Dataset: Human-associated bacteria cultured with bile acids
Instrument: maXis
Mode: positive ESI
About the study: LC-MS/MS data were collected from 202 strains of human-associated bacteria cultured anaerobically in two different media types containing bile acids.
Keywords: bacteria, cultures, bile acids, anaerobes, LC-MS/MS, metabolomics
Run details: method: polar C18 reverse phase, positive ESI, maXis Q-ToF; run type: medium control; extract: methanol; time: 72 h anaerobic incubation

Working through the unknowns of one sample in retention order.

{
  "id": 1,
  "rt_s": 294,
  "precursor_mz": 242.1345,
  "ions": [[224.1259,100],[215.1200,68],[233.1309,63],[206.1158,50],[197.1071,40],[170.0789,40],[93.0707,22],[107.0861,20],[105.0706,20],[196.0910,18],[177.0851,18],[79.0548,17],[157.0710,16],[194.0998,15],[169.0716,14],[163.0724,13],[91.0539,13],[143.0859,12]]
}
Small ions: 107.0861 C8H11+, 105.0706 C8H9+, 93.0707 C7H9+, 79.0548 C6H7+. No formula scored well. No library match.

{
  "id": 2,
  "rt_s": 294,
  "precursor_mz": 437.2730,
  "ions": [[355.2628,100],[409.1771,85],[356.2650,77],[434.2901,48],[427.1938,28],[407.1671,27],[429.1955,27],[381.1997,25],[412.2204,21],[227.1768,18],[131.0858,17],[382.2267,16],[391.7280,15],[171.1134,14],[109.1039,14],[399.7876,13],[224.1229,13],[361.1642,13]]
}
Ion formula probably C25H41O4S+. This scan alone may not settle the call. Much of the strong signal is not assigned to this ion.

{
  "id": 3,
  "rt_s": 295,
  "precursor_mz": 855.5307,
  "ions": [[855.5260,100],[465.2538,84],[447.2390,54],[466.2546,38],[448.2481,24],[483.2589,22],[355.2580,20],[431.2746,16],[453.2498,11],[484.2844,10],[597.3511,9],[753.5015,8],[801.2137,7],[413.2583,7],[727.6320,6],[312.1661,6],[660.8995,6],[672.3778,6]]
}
No formula scored well. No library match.

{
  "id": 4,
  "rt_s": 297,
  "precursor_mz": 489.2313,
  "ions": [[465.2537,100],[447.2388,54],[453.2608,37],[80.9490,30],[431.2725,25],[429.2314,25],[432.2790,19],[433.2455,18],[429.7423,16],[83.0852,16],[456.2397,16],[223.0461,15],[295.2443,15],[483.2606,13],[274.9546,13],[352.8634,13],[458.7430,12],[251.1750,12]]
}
Small ions: 83.0852 C6H11+. No formula scored well. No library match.

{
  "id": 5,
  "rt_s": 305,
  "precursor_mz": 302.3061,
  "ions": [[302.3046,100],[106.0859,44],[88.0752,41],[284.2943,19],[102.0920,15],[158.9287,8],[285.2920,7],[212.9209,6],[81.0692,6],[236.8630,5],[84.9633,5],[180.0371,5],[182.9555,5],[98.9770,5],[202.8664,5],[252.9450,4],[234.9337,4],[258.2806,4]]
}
Ion formula C18H40NO2+; adduct and structure open. Confidence 0.99.
Structure candidates, most likely first: stearic acid, CCCCCCCCCCCCCCCCCC(=O)O as [M+NH4]+ (30%); 2,2'-(Tetradecylimino)diethanol, CCCCCCCCCCCCCCN(CCO)CCO as [M+H]+ (26%); not listed (44%)
Peaks: 81.0692 C6H9+; 88.0752 C4H10NO+; 102.0920 C5H12NO+; 106.0859 C4H12NO2+ (C14H28 lost); 258.2806 C16H36NO+ (C2H4O lost); 284.2943 C18H38NO+ (H2O lost); 302.3046 C18H40NO2+ precursor

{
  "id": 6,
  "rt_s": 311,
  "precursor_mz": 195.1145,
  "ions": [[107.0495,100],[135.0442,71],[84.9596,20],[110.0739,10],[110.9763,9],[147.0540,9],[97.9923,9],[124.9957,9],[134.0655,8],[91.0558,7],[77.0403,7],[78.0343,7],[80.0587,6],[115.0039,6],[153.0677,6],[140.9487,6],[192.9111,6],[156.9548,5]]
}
Small ions: 107.0495 C7H7O+, 78.0343 C5H4N+. No formula scored well. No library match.

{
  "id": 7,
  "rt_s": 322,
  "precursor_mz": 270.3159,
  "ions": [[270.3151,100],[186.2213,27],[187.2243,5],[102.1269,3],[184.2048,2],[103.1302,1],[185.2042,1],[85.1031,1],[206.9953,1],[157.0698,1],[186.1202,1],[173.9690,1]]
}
Ion formula C18H40N+; adduct and structure open. Class: Organonitrogen compounds. This scan alone may not settle the call. Confidence 0.97.
Peaks: 102.1269 C6H16N+ (C12H24 lost); 186.2213 C12H28N+ (C6H12 lost); 270.3151 C18H40N+ precursor

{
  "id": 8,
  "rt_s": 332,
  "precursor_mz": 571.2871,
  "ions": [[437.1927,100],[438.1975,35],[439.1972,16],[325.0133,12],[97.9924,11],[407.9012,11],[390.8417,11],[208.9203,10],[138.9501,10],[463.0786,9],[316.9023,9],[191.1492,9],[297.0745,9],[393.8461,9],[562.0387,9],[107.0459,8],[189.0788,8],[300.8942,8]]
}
Ion formula probably C32H43O9+. This scan alone may not settle the call.

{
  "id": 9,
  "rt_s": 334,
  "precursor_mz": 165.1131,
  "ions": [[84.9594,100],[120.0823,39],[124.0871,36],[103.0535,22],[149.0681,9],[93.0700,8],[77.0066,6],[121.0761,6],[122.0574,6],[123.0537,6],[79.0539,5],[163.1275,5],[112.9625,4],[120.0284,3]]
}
Small ions: 121.0761 C7H9N2+, 93.0700 C7H9+. No formula scored well. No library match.

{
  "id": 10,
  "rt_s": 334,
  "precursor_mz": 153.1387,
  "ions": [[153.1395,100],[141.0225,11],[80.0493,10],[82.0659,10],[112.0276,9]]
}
Ion formula C9H17N2+; adduct and structure open. Confidence 0.97.
Peaks: 80.0493 C5H6N+ (C4H11N lost); 82.0659 C5H8N+ (C4H9N lost); 153.1395 C9H17N2+ precursor

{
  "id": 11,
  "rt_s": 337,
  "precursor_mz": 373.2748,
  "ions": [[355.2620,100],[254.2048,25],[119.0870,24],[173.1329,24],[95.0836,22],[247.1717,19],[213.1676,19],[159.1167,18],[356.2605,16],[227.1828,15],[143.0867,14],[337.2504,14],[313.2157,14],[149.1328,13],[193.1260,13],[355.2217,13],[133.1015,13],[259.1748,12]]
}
Ion formula C24H37O3+; adduct and structure open.

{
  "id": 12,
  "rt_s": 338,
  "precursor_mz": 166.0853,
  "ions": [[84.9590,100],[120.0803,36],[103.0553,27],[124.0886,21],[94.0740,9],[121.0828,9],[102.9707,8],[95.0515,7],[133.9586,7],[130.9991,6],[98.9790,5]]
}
Ion formula probably C9H12NO2+. This scan alone may not settle the call. Much of the strong signal is not assigned to this ion.

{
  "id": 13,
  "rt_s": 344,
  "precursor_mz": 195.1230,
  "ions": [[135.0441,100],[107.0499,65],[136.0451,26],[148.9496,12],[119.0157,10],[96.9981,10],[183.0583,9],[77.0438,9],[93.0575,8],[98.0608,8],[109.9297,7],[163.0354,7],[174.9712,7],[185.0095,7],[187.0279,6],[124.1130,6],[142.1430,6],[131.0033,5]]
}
Small ions: 98.0608 C5H8NO+. No formula scored well. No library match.

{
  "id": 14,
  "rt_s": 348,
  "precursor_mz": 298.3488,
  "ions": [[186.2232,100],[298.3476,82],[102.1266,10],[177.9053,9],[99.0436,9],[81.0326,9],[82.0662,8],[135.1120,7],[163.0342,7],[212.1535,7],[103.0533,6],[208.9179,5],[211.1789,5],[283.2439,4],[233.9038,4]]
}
Ion formula C20H44N+; adduct and structure open. This scan alone may not settle the call.

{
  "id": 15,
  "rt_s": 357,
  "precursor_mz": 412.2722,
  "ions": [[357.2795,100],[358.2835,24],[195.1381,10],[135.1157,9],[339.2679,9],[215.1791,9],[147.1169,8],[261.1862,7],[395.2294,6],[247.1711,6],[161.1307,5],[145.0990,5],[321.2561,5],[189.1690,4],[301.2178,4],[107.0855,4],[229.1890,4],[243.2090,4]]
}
Ion formula probably C22H38NO6+. This scan alone may not settle the call. Much of the strong signal is not assigned to this ion.

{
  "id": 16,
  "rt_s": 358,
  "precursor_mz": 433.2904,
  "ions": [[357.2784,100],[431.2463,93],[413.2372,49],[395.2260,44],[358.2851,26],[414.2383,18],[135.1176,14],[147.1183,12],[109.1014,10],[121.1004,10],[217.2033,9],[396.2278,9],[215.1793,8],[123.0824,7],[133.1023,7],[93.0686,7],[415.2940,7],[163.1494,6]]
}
Ion formula probably C24H42NaO5+. This ion alone may not settle the call. Much of the strong signal is not assigned to this ion.

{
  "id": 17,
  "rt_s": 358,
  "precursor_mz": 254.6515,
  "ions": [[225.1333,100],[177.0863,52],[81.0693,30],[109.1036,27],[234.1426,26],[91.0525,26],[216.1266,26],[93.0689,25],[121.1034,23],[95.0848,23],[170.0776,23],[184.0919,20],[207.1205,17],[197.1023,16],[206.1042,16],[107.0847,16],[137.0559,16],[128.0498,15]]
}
No formula scored well. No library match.

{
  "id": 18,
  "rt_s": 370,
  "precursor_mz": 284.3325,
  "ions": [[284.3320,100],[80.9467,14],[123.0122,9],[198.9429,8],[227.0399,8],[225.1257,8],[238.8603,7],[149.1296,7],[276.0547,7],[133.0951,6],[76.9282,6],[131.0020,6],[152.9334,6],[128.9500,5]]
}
Ion formula probably C19H42N+. This scan alone may not settle the call.

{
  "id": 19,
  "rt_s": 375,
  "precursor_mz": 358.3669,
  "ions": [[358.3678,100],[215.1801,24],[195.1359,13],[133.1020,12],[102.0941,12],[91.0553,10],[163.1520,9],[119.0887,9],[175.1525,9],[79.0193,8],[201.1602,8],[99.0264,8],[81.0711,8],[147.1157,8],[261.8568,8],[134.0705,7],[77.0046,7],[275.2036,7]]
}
Ion formula C22H48NO2+; adduct and structure open. This scan alone may not settle the call.

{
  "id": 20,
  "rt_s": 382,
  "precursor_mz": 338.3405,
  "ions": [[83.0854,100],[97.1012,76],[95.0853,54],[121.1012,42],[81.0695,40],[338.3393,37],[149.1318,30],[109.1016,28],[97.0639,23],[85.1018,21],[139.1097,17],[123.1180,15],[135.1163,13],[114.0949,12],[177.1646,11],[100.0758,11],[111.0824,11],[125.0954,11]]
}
Ion C22H44NO+, likely [M+H]+ of C22H43NO; structure open. Class: Fatty Acyls. Confidence 0.94.
Peaks: 81.0695 C6H9+; 83.0854 C6H11+; 85.1018 C6H13+; 95.0853 C7H11+; 97.0639 C6H9O+; 97.1012 C7H13+; 100.0758 C5H10NO+; 109.1016 C8H13+; 121.1012 C9H13+; 125.0954 C8H13O+; 135.1163 C10H15+; 149.1318 C11H17+ (C11H27NO lost); 177.1646 C13H21+ (C9H23NO lost); 338.3393 C22H44NO+ precursor

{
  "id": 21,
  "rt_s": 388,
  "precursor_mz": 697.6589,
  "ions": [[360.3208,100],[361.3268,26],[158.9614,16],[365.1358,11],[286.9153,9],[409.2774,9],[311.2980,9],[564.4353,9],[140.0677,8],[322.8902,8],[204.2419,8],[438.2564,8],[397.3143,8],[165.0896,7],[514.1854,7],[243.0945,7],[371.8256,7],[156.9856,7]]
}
Ion formula C44H86N2NaO2+; adduct and structure open. This scan alone may not settle the call.

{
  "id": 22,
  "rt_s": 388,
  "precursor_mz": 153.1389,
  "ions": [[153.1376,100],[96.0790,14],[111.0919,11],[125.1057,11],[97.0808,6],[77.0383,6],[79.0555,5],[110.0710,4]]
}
Ion formula C9H17N2+; adduct and structure open. This scan alone may not settle the call.

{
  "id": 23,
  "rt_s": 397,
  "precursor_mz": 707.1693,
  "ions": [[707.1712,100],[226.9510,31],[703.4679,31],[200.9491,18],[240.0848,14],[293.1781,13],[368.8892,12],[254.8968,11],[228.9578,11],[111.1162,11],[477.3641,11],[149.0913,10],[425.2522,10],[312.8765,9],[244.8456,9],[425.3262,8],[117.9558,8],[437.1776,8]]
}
Small ions: 149.0913 C5H13N2O3+, 111.1162 C8H15+. No formula scored well. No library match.

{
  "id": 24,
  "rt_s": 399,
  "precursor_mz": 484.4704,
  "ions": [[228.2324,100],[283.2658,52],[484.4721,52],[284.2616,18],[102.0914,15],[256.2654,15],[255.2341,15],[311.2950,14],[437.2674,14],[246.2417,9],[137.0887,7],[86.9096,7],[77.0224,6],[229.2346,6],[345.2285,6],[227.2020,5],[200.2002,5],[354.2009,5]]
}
Ion formula C30H62NO3+; adduct and structure open. This scan alone may not settle the call. Confidence 0.92.
Peaks: 77.0224 C2H5O3+; 102.0914 C5H12NO+; 200.2002 C12H26NO+; 228.2324 C14H30NO+; 246.2417 C14H32NO2+; 311.2950 C20H39O2+ (C10H23NO lost); 484.4721 C30H62NO3+ precursor

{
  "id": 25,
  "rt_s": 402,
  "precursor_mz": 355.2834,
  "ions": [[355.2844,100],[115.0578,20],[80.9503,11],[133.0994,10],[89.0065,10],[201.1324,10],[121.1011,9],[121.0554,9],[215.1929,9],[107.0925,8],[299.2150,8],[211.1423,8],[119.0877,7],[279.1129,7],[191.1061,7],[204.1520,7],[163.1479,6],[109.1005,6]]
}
Ion formula probably C21H39O4+. This scan alone may not settle the call.
